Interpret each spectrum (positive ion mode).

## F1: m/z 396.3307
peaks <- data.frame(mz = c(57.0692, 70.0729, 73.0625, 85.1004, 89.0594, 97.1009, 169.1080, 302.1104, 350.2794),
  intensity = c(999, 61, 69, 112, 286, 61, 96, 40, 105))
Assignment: Likely formula C20H42O6 ([M+NH4]+, ion C20H46NO6+). Likely class: Organooxygen compounds. (p = 0.73). Observed at 145 s.
Peaks:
57.0692 C4H9+
85.1004 C6H13+
89.0594 C4H9O2+
97.1009 C7H13+
Ranked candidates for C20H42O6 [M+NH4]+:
2-[2-[2-[2-(2-decoxyethoxy)ethoxy]ethoxy]ethoxy]ethanol, CCCCCCCCCCOCCOCCOCCOCCOCCO: 10%
none of these: 90%

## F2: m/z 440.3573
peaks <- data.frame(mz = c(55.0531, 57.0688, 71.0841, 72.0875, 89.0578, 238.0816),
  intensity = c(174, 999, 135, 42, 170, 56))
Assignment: Likely formula C22H46O7 ([M+NH4]+, ion C22H50NO7+). Likely class: Organooxygen compounds. (p = 0.84). Observed at 145 s.
Peaks:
55.0531 C4H7+
57.0688 C4H9+
71.0841 C5H11+
89.0578 C4H9O2+
Ranked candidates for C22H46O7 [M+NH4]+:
CCCCCCCCCCOCCOCCOCCOCCOCCOCCO: 50%
none of these: 50%

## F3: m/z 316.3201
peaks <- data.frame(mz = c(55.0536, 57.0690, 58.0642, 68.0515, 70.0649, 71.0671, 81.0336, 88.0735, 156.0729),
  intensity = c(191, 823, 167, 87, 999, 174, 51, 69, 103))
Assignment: Tentatively 2-[2-hydroxyethyl(pentadecyl)amino]ethanol, CCCCCCCCCCCCCCCN(CCO)CCO or a related isomer (C19H41NO2, [M+H]+). Likely class: Organonitrogen compounds. (p = 0.54). Observed at 144 s.
Peaks:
55.0536 C4H7+
57.0690 C4H9+
58.0642 C3H8N+
70.0649 C4H8N+
Ranked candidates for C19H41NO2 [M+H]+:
2-[2-hydroxyethyl(pentadecyl)amino]ethanol, CCCCCCCCCCCCCCCN(CCO)CCO: 54%
none of these: 46%

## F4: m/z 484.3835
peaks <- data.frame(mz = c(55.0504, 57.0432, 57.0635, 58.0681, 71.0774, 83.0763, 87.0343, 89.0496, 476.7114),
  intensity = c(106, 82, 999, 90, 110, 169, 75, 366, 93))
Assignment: Tentative composition C24H54NO8+. A better scan would help confirm this. Some main peaks are unassigned, so the spectrum may be mixed. Observed at 143 s.

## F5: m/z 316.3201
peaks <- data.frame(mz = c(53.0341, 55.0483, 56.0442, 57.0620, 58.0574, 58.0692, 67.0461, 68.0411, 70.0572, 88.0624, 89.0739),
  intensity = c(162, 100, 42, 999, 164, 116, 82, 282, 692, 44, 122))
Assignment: The ion is C19H42NO2+. A better scan would help confirm this. Some main peaks are unassigned, so the spectrum may be mixed. Observed at 143 s.

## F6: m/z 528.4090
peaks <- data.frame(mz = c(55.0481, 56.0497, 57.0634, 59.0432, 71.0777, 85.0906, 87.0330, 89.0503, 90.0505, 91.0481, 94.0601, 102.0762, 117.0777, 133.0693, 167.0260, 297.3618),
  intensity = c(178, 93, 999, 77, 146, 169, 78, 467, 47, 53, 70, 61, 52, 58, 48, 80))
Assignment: Tentative composition C26H58NO9+. A better scan would help confirm this. Some main peaks are unassigned, so the spectrum may be mixed. Observed at 143 s.

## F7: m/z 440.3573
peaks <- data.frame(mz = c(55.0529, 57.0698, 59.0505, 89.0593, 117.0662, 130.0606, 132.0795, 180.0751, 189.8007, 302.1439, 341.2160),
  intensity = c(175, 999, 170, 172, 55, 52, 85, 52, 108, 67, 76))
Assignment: Likely formula C22H46O7 ([M+NH4]+, ion C22H50NO7+). Likely class: Organooxygen compounds. (p = 0.80). Observed at 146 s.
Peaks:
55.0529 C4H7+
57.0698 C4H9+
59.0505 C3H7O+
89.0593 C4H9O2+
Ranked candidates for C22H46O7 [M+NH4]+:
CCCCCCCCCCOCCOCCOCCOCCOCCOCCO: 50%
none of these: 50%

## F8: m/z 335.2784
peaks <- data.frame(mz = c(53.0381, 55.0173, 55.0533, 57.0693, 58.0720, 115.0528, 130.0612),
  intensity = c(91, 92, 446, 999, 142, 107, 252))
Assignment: Tentative composition C18H39O5+. (p = 0.72). Observed at 147 s.
Peaks:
53.0381 C4H5+
55.0173 C3H3O+
55.0533 C4H7+
57.0693 C4H9+
Ranked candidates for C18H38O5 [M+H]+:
2-[2-[2-(2-decoxyethoxy)ethoxy]ethoxy]ethanol, CCCCCCCCCCOCCOCCOCCOCCO: 25%
2-[2-[2-[2-(8-methylnonoxy)ethoxy]ethoxy]ethoxy]ethanol, CC(C)CCCCCCCOCCOCCOCCOCCO: 4%
2-[2-[2-[2-(3-methylnonoxy)ethoxy]ethoxy]ethoxy]ethanol, CCCCCCC(C)CCOCCOCCOCCOCCO: 3%
none of these: 68%

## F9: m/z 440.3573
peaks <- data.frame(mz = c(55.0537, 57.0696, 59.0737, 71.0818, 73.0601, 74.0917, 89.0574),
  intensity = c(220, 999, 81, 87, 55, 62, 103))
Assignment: Likely formula C22H46O7 ([M+NH4]+, ion C22H50NO7+). (p = 0.83). Observed at 145 s.
Peaks:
55.0537 C4H7+
57.0696 C4H9+
Ranked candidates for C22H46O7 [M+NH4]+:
CCCCCCCCCCOCCOCCOCCOCCOCCOCCO: 50%
none of these: 50%

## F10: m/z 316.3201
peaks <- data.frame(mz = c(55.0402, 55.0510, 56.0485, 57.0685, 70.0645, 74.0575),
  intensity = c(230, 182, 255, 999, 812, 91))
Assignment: Tentatively 2-[2-hydroxyethyl(pentadecyl)amino]ethanol, CCCCCCCCCCCCCCCN(CCO)CCO or a related isomer (C19H41NO2, [M+H]+). Likely class: Organonitrogen compounds. (p = 0.55). Observed at 144 s.
Peaks:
56.0485 C3H6N+
57.0685 C4H9+
70.0645 C4H8N+
Ranked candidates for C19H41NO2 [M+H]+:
2-[2-hydroxyethyl(pentadecyl)amino]ethanol, CCCCCCCCCCCCCCCN(CCO)CCO: 55%
none of these: 45%

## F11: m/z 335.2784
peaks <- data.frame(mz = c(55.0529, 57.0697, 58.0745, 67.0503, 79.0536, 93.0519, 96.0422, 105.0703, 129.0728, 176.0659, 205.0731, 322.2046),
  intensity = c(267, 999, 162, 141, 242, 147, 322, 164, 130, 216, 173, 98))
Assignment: Likely formula C18H38O5 ([M+H]+, ion C18H39O5+). Likely class: Organooxygen compounds. A better scan would help confirm this. (p = 0.92). Observed at 147 s.
Peaks:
55.0529 C4H7+
57.0697 C4H9+
79.0536 C6H7+
105.0703 C8H9+
Ranked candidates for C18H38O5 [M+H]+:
2-[2-[2-(2-decoxyethoxy)ethoxy]ethoxy]ethanol, CCCCCCCCCCOCCOCCOCCOCCO: 42%
2-[2-[2-[2-(3-methylnonoxy)ethoxy]ethoxy]ethoxy]ethanol, CCCCCCC(C)CCOCCOCCOCCOCCO: 5%
none of these: 53%

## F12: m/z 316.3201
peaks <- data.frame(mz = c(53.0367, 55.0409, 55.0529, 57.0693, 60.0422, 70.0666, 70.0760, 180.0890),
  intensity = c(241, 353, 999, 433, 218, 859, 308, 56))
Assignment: Likely formula C19H41NO2 ([M+H]+, ion C19H42NO2+). Likely class: Organonitrogen compounds. (p = 0.73). Observed at 146 s.
Peaks:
55.0529 C4H7+
57.0693 C4H9+

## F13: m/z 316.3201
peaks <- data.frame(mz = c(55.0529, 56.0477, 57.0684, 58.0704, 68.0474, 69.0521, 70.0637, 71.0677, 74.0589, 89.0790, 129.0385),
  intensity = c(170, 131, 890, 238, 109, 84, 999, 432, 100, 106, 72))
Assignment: Tentatively 2-[2-hydroxyethyl(pentadecyl)amino]ethanol, CCCCCCCCCCCCCCCN(CCO)CCO or a related isomer (C19H41NO2, [M+H]+). Likely class: Organonitrogen compounds. (p = 0.53). Observed at 144 s.
Peaks:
55.0529 C4H7+
56.0477 C3H6N+
57.0684 C4H9+
70.0637 C4H8N+
74.0589 C3H8NO+
Ranked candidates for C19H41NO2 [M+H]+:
2-[2-hydroxyethyl(pentadecyl)amino]ethanol, CCCCCCCCCCCCCCCN(CCO)CCO: 53%
none of these: 47%

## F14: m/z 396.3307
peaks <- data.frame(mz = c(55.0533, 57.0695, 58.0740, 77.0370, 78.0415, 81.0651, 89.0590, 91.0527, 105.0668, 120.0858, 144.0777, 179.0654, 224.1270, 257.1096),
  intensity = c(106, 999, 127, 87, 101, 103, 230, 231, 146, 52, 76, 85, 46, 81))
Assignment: Likely formula C20H42O6 ([M+NH4]+, ion C20H46NO6+). Likely class: Organooxygen compounds. (p = 0.72). Observed at 146 s.
Peaks:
55.0533 C4H7+
57.0695 C4H9+
77.0370 C6H5+
89.0590 C4H9O2+
91.0527 C7H7+
Ranked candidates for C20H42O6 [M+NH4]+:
2-[2-[2-[2-(2-decoxyethoxy)ethoxy]ethoxy]ethoxy]ethanol, CCCCCCCCCCOCCOCCOCCOCCOCCO: 10%
none of these: 90%

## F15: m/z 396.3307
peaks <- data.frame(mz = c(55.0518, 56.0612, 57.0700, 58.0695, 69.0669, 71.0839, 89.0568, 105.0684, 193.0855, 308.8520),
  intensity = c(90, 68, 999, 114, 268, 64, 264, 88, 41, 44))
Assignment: Likely formula C20H42O6 ([M+NH4]+, ion C20H46NO6+). Likely class: Organooxygen compounds. A better scan would help confirm this. (p = 0.71). Observed at 146 s.
Peaks:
57.0700 C4H9+
71.0839 C5H11+
105.0684 C8H9+

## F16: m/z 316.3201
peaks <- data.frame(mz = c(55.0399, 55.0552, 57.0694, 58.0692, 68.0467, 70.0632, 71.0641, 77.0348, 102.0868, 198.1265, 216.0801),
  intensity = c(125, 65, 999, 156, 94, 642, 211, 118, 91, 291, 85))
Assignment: The ion is C19H42NO2+. A better scan would help confirm this. Some main peaks are unassigned, so the spectrum may be mixed. Observed at 147 s.

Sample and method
Species: Antarctic bacteria
Mass spectrometer: Agilent QTOF
Sample metadata: treatment: lipopolysaccharide (LPS); medium: ISP4
Title: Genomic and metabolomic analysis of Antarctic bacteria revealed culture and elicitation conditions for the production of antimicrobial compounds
